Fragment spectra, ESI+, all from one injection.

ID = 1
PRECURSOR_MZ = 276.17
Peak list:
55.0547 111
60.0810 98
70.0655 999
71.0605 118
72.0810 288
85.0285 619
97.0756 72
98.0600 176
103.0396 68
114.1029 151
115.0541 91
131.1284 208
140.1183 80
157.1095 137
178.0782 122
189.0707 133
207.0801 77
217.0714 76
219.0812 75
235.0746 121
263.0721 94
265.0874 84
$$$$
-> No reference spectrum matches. Formula: undetermined. By mass alone: 140.1183 C7H14N3+, 115.0541 C9H7+, 114.1029 C5H12N3+, 98.0600 C5H8NO+, 97.0756 C5H9N2+, 85.0285 C4H5O2+, 72.0810 C4H10N+, 71.0605 C3H7N2+, 70.0655 C4H8N+, 60.0810 C3H10N+, 55.0547 C4H7+. Often a marker: 85.0285 (the acylcarnitine marker), 70.0655 (proline immonium); isomers are possible. Elutes at 619 s.

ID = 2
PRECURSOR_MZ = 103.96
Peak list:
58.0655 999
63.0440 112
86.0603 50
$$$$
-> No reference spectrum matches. Formula: undetermined. Elutes at 620 s.

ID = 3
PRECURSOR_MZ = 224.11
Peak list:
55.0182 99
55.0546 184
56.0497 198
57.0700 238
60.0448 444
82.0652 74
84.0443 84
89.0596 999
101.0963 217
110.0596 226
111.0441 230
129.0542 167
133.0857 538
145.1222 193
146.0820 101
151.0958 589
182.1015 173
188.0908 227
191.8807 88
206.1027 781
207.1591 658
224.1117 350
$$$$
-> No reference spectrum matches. Formula: undetermined. By mass alone: 84.0443 C4H6NO+, 82.0652 C5H8N+, 60.0448 C2H6NO+, 57.0700 C4H9+, 56.0497 C3H6N+, 55.0546 C4H7+, 55.0182 C3H3O+. Elutes at 622 s.

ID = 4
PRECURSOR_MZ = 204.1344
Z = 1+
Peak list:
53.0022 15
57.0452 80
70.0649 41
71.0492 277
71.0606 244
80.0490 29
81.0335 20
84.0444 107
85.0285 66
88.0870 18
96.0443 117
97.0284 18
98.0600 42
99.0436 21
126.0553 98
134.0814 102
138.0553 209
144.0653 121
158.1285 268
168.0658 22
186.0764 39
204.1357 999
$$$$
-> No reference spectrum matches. Formula: undetermined. By mass alone: 158.1285 C7H16N3O+, 144.0653 C6H10NO3+, 134.0814 C5H12NO3+, 98.0600 C5H8NO+, 96.0443 C5H6NO+, 88.0870 C3H10N3+, 85.0285 C4H5O2+, 84.0444 C4H6NO+, 81.0335 C5H5O+, 80.0490 C5H6N+, 71.0606 C3H7N2+, 71.0492 C4H7O+, 70.0649 C4H8N+, 57.0452 C2H5N2+. Often a marker: 84.0444 (glutamate or glutamine fragment); isomers are possible. Elutes at 622 s.

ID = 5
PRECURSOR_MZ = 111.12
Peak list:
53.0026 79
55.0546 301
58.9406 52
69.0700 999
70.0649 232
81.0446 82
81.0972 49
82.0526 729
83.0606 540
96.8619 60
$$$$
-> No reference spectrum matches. Formula: undetermined. Elutes at 619 s.

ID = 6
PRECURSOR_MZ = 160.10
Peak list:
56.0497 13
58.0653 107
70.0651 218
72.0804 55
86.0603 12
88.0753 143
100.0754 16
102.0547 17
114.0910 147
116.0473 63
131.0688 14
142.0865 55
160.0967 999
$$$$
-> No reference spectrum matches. Formula: undetermined. Elutes at 622 s.

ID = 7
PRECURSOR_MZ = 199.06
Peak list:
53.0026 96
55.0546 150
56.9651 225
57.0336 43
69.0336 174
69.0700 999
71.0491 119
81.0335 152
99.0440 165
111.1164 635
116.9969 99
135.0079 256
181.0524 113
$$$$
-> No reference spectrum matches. Formula: undetermined. By mass alone: 99.0440 C5H7O2+, 81.0335 C5H5O+, 71.0491 C4H7O+, 69.0700 C5H9+, 69.0336 C4H5O+, 55.0546 C4H7+. Elutes at 618 s.

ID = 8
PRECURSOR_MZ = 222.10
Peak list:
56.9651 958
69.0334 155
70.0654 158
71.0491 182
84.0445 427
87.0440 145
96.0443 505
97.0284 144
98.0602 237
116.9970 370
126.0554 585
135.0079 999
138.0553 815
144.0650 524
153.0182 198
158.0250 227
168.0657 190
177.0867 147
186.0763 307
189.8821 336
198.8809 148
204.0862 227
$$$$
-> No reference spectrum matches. Formula: undetermined. By mass alone: 168.0657 C8H10NO3+, 98.0602 C5H8NO+, 87.0440 C4H7O2+, 84.0445 C4H6NO+, 71.0491 C4H7O+, 70.0654 C4H8N+, 69.0334 C4H5O+. Often a marker: 84.0445 (glutamate or glutamine fragment), 70.0654 (proline immonium); isomers are possible. Elutes at 620 s.

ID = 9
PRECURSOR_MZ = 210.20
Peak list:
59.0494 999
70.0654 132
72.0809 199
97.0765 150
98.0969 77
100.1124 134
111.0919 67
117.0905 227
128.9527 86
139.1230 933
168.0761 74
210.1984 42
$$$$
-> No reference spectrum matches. Formula: undetermined. Elutes at 620 s.

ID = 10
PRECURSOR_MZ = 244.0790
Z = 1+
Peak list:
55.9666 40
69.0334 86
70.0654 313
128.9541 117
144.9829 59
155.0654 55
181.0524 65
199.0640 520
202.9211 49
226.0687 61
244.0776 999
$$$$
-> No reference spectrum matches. Formula: undetermined. By mass alone: 70.0654 C4H8N+, 69.0334 C4H5O+. Often a marker: 70.0654 (proline immonium); isomers are possible. Elutes at 621 s.

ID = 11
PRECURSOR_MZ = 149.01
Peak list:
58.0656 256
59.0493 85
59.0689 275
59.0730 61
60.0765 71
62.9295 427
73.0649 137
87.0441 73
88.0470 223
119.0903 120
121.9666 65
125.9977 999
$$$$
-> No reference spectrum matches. Formula: undetermined. Elutes at 619 s.

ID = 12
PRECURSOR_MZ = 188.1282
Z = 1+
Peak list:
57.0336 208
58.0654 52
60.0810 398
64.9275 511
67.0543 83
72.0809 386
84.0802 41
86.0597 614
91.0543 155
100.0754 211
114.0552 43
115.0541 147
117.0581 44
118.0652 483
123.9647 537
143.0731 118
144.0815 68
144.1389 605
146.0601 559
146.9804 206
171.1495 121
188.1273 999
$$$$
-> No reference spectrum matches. Formula: undetermined. By mass alone: 144.1389 C8H18NO+, 114.0552 C5H8NO2+, 86.0597 C4H8NO+, 84.0802 C5H10N+, 72.0809 C4H10N+, 67.0543 C5H7+, 60.0810 C3H10N+, 58.0654 C3H8N+, 57.0336 C3H5O+. Elutes at 623 s.

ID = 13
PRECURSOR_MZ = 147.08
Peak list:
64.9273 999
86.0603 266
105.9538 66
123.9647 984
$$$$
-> Reads as inorganic or metal-containing ion. (p = 0.80). Elutes at 620 s.

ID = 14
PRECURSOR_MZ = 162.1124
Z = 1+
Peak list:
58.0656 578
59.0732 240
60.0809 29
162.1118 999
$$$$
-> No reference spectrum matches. Formula: undetermined. By mass alone: 60.0809 C3H10N+, 58.0656 C3H8N+. Elutes at 618 s.

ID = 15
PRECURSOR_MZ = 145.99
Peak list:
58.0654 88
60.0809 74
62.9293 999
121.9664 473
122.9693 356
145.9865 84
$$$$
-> Reads as inorganic or metal-containing ion. (p = 0.80). Elutes at 621 s.

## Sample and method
Organism: Homo sapiens
Acquired on: Q Exactive
Run details: method: pHILIC, Q Exactive, positive mode MS/MS; extract: chloroform/methanol/water (1:3:1); material: urine; smoking: ExSmoker; clinical group: resistant hypertension patients
Data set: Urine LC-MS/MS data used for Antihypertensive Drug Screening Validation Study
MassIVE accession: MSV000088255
